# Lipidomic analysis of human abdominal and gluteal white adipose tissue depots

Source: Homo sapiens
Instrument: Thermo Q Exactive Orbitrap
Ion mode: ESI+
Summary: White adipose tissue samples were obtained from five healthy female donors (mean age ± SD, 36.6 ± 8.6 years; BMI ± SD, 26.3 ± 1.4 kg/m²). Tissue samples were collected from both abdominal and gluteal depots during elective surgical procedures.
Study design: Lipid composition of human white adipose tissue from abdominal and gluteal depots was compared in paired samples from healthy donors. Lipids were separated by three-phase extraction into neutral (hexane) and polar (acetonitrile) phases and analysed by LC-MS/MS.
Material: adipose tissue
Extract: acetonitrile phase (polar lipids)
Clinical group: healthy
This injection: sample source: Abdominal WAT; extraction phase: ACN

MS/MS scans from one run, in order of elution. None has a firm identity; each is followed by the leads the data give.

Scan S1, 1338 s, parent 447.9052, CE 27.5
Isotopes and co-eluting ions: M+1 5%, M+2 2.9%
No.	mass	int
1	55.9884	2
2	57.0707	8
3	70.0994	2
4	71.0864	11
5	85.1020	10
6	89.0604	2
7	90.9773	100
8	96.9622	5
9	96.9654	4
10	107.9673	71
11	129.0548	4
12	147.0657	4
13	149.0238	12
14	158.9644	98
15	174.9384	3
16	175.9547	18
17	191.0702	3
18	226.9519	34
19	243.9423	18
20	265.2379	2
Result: Reads as inorganic or metal-containing ion.

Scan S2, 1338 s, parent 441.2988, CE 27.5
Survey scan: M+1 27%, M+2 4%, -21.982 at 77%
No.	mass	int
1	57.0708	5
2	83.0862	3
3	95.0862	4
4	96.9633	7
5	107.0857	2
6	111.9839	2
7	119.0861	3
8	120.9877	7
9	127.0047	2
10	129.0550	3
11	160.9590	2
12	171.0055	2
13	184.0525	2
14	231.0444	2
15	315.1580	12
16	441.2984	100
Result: Tentatively Diisononyl phthalate, CC(C)CCCCCCOC(=O)c1ccccc1C(=O)OCCCCCCC(C)C or a related isomer (C26H42O4, [M+Na]+).
Ranked candidates for C26H42O4 [M+Na]+: 0.60 Diisononyl phthalate, CC(C)CCCCCCOC(=O)c1ccccc1C(=O)OCCCCCCC(C)C; 0.40 other
Annotated peaks: 57.0708: C4H9+; 83.0862: C6H11+; 95.0862: C7H11+; 107.0857: C8H11+; 119.0861: C9H11+; 129.0550: C6H9O3+; 315.1580: C17H24NaO4+; 441.2984: C26H42NaO4+ precursor

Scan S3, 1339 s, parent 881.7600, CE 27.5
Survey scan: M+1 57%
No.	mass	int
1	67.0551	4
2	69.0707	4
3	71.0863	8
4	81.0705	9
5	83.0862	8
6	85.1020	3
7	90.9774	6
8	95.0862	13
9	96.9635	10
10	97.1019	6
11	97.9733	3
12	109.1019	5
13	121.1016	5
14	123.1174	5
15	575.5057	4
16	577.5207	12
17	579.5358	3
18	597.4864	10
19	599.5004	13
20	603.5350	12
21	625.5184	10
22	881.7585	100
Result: Composition C55H102NaO6+; not identified further. Class: Glycerolipids. A better scan would help confirm this.
Annotated peaks: 67.0551: C5H7+; 69.0707: C5H9+; 71.0863: C5H11+; 81.0705: C6H9+; 83.0862: C6H11+; 85.1020: C6H13+; 95.0862: C7H11+; 97.1019: C7H13+; 109.1019: C8H13+; 121.1016: C9H13+; 123.1174: C9H15+; 575.5057: C37H67O4+; 577.5207: C37H69O4+; 597.4864: C37H66NaO4+; 625.5184: C39H70NaO4+; 881.7585: C55H102NaO6+ precursor
